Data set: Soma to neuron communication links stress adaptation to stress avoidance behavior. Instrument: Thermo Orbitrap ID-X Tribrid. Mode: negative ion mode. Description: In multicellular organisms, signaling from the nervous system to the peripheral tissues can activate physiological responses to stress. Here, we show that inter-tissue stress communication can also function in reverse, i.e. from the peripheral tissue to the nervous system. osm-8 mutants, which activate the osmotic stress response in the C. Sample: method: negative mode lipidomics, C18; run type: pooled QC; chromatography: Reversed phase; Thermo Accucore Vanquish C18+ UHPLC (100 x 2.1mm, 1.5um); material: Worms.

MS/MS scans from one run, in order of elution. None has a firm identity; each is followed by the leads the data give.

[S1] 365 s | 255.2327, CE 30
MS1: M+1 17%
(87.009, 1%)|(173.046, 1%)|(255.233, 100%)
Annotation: The ion is C16H31O2-. A better scan would help confirm this.

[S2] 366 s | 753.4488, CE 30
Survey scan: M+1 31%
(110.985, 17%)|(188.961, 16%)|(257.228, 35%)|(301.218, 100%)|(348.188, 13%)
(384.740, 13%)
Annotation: Tentatively CCC=CCC=CCC=CCC=CCC=CCCCC(=O)OCC(COP(=O)(O)OC)OC(=O)CCCC=CCC=CCC=CCC=CCC=CCC or a related isomer (C44H67O8P, [M-H]-). Likely class: Glycerophospholipids. (p = 0.60).
Candidates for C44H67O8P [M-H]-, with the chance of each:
  0.60 CCC=CCC=CCC=CCC=CCC=CCCCC(=O)OCC(COP(=O)(O)OC)OC(=O)CCCC=CCC=CCC=CCC=CCC=CCC
  0.40 none of these
Assigned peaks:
  m/z 110.985 CH4O4P-
  m/z 257.228 C19H29-
  m/z 301.218 C20H29O2-
  m/z 348.188 C27H24-•

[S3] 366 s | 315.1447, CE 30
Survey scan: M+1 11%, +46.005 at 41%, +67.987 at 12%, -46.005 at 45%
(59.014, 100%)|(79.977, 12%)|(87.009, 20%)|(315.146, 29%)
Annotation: The ion is C15H23O7-. A better scan would help confirm this. (p = 0.93).
Assigned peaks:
  m/z 59.014 C2H3O2-
  m/z 87.009 C3H3O3-
  m/z 315.146 C15H23O7- (precursor)

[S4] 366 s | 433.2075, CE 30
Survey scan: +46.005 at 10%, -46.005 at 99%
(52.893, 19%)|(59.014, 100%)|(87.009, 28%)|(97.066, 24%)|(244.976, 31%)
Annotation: The ion is C20H33O10-. A better scan would help confirm this. (p = 0.96).
Assigned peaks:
  m/z 59.014 C2H3O2-
  m/z 87.009 C3H3O3-
  m/z 97.066 C6H9O-

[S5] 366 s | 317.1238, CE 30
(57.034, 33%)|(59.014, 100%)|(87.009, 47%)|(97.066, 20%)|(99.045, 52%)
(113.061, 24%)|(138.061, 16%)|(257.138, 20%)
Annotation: Best ion formula, uncertain: C14H21O8-. (p = 0.57) The spectrum may be mixed.
Assigned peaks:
  m/z 57.034 C3H5O-
  m/z 59.014 C2H3O2-
  m/z 87.009 C3H3O3-
  m/z 97.066 C6H9O-
  m/z 99.045 C5H7O2-
  m/z 113.061 C6H9O2-

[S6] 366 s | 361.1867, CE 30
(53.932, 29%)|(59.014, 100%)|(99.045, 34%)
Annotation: Best ion formula, uncertain: C17H29O8-. (p = 0.72) The spectrum may be mixed.
Assigned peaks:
  m/z 59.014 C2H3O2-
  m/z 99.045 C5H7O2-

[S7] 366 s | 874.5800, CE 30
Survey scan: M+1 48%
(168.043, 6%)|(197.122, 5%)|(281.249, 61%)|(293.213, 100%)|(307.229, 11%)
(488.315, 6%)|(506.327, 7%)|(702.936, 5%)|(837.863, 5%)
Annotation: Likely the lipid PC 36:3;O2 (C44H82NO10P, [M+CH3COO]-). (p = 0.76).
Assigned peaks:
  m/z 168.043 C4H11NO4P-
  m/z 281.249 C18H33O2-
  m/z 293.213 C18H29O3-
  m/z 488.315 C25H47NO6P-

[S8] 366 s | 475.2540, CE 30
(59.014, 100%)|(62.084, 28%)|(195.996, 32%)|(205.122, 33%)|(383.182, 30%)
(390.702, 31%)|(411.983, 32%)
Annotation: The ion is C23H39O10-. A better scan would help confirm this. Much of the strong signal is not assigned to this ion. The spectrum may be mixed.

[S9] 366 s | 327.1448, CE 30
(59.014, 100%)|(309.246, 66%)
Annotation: Best ion formula, uncertain: C16H23O7-. A better scan would help confirm this. (p = 0.86) The spectrum may be mixed.
Assigned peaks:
  m/z 59.014 C2H3O2-

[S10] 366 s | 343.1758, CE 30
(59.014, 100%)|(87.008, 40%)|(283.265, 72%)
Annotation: The ion is C17H27O7-. A better scan would help confirm this. (p = 0.94) The spectrum may be mixed.
Assigned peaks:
  m/z 59.014 C2H3O2-
  m/z 87.008 C3H3O3-

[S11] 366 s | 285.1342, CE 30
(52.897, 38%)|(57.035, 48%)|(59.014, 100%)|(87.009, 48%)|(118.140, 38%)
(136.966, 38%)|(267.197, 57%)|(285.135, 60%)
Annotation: The ion is C14H21O6-. A better scan would help confirm this. (p = 0.97) The spectrum may be mixed.
Assigned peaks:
  m/z 57.035 C3H5O-
  m/z 59.014 C2H3O2-
  m/z 87.009 C3H3O3-
  m/z 285.135 C14H21O6- (precursor)

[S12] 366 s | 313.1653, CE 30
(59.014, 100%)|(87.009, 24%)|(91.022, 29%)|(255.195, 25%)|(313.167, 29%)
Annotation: The ion is C16H25O6-. A better scan would help confirm this. (p = 0.91) The spectrum may be mixed.
Assigned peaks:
  m/z 59.014 C2H3O2-
  m/z 87.009 C3H3O3-
  m/z 313.167 C16H25O6- (precursor)

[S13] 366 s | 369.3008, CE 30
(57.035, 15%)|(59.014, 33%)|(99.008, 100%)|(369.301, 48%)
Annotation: Likely formula C22H42O4 ([M-H]-, ion C22H41O4-). (p = 0.87) The spectrum may be mixed.
Candidates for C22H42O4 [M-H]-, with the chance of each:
  0.29 4-octadecoxy-4-oxobutanoic acid, CCCCCCCCCCCCCCCCCCOC(=O)CCC(=O)O
  0.15 4-(16-methylheptadecoxy)-4-oxobutanoic acid, CC(C)CCCCCCCCCCCCCCCOC(=O)CCC(=O)O
  0.05 4-octadecan-9-yloxy-4-oxobutanoic acid, CCCCCCCCCC(CCCCCCCC)OC(=O)CCC(=O)O
  0.51 none of these
Assigned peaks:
  m/z 57.035 C3H5O-
  m/z 59.014 C2H3O2-
  m/z 99.008 C4H3O3-
  m/z 369.301 C22H41O4- (precursor)

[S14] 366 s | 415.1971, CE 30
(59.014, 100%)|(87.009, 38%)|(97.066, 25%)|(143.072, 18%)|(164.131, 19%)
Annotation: The ion is C20H31O9-. A better scan would help confirm this. (p = 0.94) The spectrum may be mixed.
Assigned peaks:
  m/z 59.014 C2H3O2-
  m/z 87.009 C3H3O3-
  m/z 97.066 C6H9O-
  m/z 143.072 C7H11O3-

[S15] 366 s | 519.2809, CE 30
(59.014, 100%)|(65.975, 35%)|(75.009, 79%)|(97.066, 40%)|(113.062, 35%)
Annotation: Best ion formula, uncertain: C25H43O11-. A better scan would help confirm this. (p = 0.70) The spectrum may be mixed.
Assigned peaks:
  m/z 59.014 C2H3O2-
  m/z 75.009 C2H3O3-
  m/z 97.066 C6H9O-

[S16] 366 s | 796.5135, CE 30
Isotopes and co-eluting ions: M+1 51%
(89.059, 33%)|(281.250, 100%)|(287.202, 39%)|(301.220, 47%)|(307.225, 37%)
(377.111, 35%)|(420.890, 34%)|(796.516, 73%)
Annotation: Best ion formula, uncertain: C43H75NO10P-. A better scan would help confirm this.
